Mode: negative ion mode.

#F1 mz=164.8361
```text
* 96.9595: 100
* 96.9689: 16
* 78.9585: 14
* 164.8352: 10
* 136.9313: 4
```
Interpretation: Likely inorganic or metal-containing ion. The spectrum may be mixed. RT 0.4 min. Energy setting: 35.

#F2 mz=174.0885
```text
* 131.0818: 100 <C5H11N2O2- (loss of HNCO)>
```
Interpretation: Tentatively Citrulline, NC(=O)NCCCC(N)C(=O)O (C6H13N3O3, [M-H]-). A better scan would help confirm this. The spectrum may be mixed. RT 0.7 min. Energy setting: 35.
Candidates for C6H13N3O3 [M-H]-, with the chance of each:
- Citrulline, NC(=O)NCCCC(N)C(=O)O, p=0.70
- not listed, p=0.30

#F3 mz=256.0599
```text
* 219.8450: 100
* 256.0584: 46 <C8H15ClNO6- precursor>
* 101.0237: 43 <C4H5O3->
* 119.0342: 30 <C4H7O4->
* 78.9584: 27 <CClO2->
* 96.9688: 21 <CH2ClO3->
* 100.0396: 18 <C4H6NO2->
* 212.1396: 13
* 71.0133: 11 <C3H3O2->
* 80.9740: 11 <CH2ClO2->
* 224.0434: 8
* 51.9052: 7
```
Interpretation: Best ion formula, uncertain: C8H15ClNO6-. A better scan would help confirm this. RT 0.9 min. Energy setting: 35.

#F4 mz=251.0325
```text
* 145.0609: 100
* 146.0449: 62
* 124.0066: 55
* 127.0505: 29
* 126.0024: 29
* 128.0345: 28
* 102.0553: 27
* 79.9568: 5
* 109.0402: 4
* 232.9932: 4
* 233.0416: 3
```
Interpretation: Unassigned. The spectrum may be mixed. RT 0.7 min. Energy setting: 35.

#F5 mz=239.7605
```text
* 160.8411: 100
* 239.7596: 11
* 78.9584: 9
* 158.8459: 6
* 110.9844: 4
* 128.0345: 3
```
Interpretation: Likely inorganic or metal-containing ion. RT 1.7 min. Energy setting: 35.

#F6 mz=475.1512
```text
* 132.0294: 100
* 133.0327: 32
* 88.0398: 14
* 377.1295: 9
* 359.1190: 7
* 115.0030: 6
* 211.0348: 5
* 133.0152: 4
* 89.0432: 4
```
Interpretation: Formula candidates: C18H27N4O9S- (85% of fragment height). RT 0.8 min. Energy setting: 35.

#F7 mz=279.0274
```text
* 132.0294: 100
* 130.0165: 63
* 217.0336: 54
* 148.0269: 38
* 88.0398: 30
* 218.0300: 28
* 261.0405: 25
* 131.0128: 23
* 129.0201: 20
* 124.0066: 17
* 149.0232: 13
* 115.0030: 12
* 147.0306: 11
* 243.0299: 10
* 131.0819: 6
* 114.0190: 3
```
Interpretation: Unassigned. RT 0.7 min. Energy setting: 35.

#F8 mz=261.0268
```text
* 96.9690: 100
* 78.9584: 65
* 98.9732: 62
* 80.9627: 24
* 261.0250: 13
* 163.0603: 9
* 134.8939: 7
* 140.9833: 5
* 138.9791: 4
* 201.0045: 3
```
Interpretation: Likely inorganic or metal-containing ion. RT 1.4 min. Energy setting: 35.

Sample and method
Organism: Homo sapiens
Acquired on: Thermo Fusion Tribrid Orbitrap
Treatment: before FMT-AID
Material: colon biopsy
Clinical group: ulcerative colitis
Run details: factor: Pre-FMT; sample source: Biopsy; chromatography: Reversed phase; ACQUITY UPLC CSH C18 (100 x 1 mm, 1.7 um)
Title: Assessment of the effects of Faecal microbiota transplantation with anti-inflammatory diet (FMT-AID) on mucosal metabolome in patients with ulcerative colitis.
